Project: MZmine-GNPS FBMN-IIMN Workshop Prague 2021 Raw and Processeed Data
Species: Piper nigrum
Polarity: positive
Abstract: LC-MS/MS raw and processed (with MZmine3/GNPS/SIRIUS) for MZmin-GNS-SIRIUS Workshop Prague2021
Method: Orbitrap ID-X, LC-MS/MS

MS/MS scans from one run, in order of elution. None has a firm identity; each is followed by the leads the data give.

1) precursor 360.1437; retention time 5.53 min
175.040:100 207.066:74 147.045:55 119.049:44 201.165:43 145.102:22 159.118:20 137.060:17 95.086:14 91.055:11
By mass alone: 95.086 C7H11+, 91.055 C7H7+. No confident formula. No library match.

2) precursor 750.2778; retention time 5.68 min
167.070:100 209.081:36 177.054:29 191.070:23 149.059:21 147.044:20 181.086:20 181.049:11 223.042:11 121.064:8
By mass alone: 167.070 C9H11O3+, 121.064 C8H9O+. No confident formula. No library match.

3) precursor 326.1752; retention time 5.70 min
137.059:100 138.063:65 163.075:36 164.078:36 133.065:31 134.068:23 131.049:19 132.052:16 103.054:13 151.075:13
Composition C20H24NO3+; not identified further. A better scan would help confirm this.
Peak assignments: 103.054 = C8H7+; 131.049 = C9H7O+; 133.065 = C9H9O+; 137.059 = C8H9O2+; 151.075 = C9H11O2+; 163.075 = C10H11O2+

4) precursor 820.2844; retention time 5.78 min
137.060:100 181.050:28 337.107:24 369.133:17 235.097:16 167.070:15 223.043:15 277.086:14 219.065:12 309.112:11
By mass alone: 167.070 C9H11O3+, 137.060 C8H9O2+. No confident formula. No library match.

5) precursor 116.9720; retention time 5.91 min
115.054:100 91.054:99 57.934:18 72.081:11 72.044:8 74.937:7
No confident formula. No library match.

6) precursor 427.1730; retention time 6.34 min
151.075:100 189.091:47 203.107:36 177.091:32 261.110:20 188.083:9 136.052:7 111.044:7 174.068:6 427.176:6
Ion formula probably C22H28NaO7+. Another ion of the same compound would help confirm this.
Peak assignments: 111.044 = C6H7O2+; 151.075 = C9H11O2+; 177.091 = C11H13O2+; 189.091 = C12H13O2+; 203.107 = C13H15O2+; 261.110 = C13H18NaO4+; 427.176 = C22H28NaO7+ (precursor)

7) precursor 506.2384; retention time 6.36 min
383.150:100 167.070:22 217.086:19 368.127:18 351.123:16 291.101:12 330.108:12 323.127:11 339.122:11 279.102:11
By mass alone: 167.070 C9H11O3+. No confident formula. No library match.

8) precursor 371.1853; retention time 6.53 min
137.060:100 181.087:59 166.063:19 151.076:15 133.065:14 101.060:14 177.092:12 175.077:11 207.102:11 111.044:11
Ion formula probably C22H27O5+. May be an in-source fragment.

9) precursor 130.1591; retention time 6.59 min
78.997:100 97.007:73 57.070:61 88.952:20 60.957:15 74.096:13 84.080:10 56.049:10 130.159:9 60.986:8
Ion formula probably C8H20N+. Some main peaks are unassigned, so the spectrum may be mixed.

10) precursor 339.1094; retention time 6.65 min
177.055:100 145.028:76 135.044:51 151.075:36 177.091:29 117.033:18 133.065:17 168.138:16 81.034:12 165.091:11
Ion formula probably C17H15N4O4+.
Peak assignments: 81.034 = C5H5O+; 117.033 = C8H5O+; 133.065 = C9H9O+; 135.044 = C8H7O2+; 145.028 = C9H5O2+; 151.075 = C9H11O2+; 177.055 = C10H9O3+

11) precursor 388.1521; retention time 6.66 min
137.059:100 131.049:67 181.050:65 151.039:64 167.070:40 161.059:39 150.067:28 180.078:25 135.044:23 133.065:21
By mass alone: 167.070 C9H11O3+. Formula candidates: C17H27NO7P+ 0.10. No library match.

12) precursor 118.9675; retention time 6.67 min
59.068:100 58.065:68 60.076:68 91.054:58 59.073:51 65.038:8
No confident formula. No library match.

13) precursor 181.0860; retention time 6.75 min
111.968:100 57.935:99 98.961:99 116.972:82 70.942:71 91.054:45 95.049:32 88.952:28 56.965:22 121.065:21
Ion formula probably C10H13O3+. The call may need more than this one scan. Some main peaks are unassigned, so the spectrum may be mixed.

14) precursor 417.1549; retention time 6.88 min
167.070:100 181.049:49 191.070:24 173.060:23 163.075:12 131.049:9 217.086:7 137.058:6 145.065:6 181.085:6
[M+H-H2O]+ of C22H26O9; best candidate, uncertain: Ciwujiatone, COc1cc(C(=O)C2COC(c3cc(OC)c(O)c(OC)c3)C2CO)cc(OC)c1O. Class: Furanoid lignans.
Ranked candidates for C22H26O9 [M+H-H2O]+: Ciwujiatone, COc1cc(C(=O)C2COC(c3cc(OC)c(O)c(OC)c3)C2CO)cc(OC)c1O, p=56%; COc1cc(C2OCC3C2COC3(O)c2cc(OC)c(O)c(OC)c2)cc(OC)c1O (in silico), p=3%; something else, p=41%
Peak assignments: 131.049 = C9H7O+; 137.058 = C8H9O2+; 145.065 = C10H9O+; 163.075 = C10H11O2+; 167.070 = C9H11O3+; 173.060 = C11H9O2+; 181.049 = C9H9O4+; 181.085 = C10H13O3+; 191.070 = C11H11O3+; 217.086 = C13H13O3+

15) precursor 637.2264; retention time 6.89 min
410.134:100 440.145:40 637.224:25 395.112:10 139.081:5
Tentatively buddlenol C, COc1cc(C(O)C(CO)Oc2c(OC)cc(C3OCC4C(c5cc(OC)c(O)c(OC)c5)OCC34)cc2OC)ccc1O or a related isomer (C32H38O12, [M+Na]+). Class: Furanoid lignans.
Ranked candidates for C32H38O12 [M+Na]+: buddlenol C, COc1cc(C(O)C(CO)Oc2c(OC)cc(C3OCC4C(c5cc(OC)c(O)c(OC)c5)OCC34)cc2OC)ccc1O, p=22%; something else, p=78%
Peak assignments: 395.112 = C22H19O7+; 637.224 = C32H38NaO12+ (precursor)

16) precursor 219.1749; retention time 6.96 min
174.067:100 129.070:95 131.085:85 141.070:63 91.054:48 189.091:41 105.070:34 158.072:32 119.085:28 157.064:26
Composition C15H23O+; not identified further. Some main peaks are unassigned, so the spectrum may be mixed.

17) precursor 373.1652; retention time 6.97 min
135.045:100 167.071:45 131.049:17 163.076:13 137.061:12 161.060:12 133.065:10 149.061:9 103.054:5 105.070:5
Ion formula probably C21H25O6+. Another ion of the same compound would help confirm this.
Peak assignments: 103.054 = C8H7+; 105.070 = C8H9+; 131.049 = C9H7O+; 133.065 = C9H9O+; 135.045 = C8H7O2+

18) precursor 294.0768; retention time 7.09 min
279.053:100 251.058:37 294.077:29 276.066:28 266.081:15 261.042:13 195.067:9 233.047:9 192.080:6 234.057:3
Likely formula C17H11NO4 ([M+H]+, ion C17H12NO4+).

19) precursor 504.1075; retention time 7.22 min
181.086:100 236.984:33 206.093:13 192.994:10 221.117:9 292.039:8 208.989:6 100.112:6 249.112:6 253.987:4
By mass alone: 100.112 C6H14N+. Formula candidates: C22H22N3O9S+ 0.27. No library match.

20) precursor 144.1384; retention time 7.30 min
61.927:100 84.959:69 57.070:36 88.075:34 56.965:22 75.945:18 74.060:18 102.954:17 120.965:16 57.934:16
Likely formula C8H17NO ([M+H]+, ion C8H18NO+). Some main peaks are unassigned, so the spectrum may be mixed.

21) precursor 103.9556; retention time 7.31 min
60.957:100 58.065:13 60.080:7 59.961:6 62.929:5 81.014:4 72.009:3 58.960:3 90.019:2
Likely inorganic or metal-containing ion.

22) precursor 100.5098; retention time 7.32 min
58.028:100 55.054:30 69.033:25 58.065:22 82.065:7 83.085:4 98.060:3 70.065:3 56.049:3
No confident formula. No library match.

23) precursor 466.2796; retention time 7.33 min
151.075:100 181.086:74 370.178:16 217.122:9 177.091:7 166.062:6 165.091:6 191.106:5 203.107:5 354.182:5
[M+NH4]+ of C25H36O7; best candidate, uncertain: COCC(Cc1ccc(OC)c(OC)c1)C(COC)Cc1cc(OC)c(OC)c(OC)c1. Class: Dibenzylbutane lignans.
Ranked candidates for C25H36O7 [M+NH4]+: COCC(Cc1ccc(OC)c(OC)c1)C(COC)Cc1cc(OC)c(OC)c(OC)c1, p=67%; something else, p=33%
Peak assignments: 151.075 = C9H11O2+; 165.091 = C10H13O2+; 177.091 = C11H13O2+; 181.086 = C10H13O3+; 191.106 = C12H15O2+; 203.107 = C13H15O2+; 217.122 = C14H17O2+; 370.178 = C22H26O5+•

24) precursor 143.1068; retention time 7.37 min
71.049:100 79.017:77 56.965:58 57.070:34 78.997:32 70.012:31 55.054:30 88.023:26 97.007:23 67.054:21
Ion formula probably C8H15O2+. The call may need more than this one scan. Some main peaks are unassigned, so the spectrum may be mixed.

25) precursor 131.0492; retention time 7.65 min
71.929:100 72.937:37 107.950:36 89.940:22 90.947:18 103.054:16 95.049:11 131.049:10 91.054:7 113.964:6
Composition C9H7O+; not identified further. Some main peaks are unassigned, so the spectrum may be mixed.

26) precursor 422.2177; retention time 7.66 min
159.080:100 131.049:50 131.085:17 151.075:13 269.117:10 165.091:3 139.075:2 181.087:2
Ion formula probably C22H32NO7+.
Peak assignments: 131.049 = C9H7O+; 131.085 = C10H11+; 151.075 = C9H11O2+; 159.080 = C11H11O+

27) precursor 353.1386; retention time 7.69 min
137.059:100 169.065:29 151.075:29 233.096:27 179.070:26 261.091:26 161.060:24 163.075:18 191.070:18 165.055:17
Ion formula probably C21H21O5+.
Peak assignments: 137.059 = C8H9O2+; 151.075 = C9H11O2+; 161.060 = C10H9O2+; 163.075 = C10H11O2+; 165.055 = C9H9O3+; 169.065 = C12H9O+; 179.070 = C10H11O3+; 191.070 = C11H11O3+; 261.091 = C18H13O2+ loss of C3H8O3

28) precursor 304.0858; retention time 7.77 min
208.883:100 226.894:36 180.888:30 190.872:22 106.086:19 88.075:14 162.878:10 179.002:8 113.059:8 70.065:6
By mass alone: 106.086 C4H12NO2+, 88.075 C4H10NO+, 70.065 C4H8N+. No confident formula. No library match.

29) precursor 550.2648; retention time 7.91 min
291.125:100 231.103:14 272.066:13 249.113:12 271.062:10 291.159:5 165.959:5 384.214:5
Formula candidates: C28H40NO10+ 0.70. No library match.

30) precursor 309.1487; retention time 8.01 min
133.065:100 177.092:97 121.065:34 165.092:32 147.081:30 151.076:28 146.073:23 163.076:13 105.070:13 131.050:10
No confident formula. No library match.
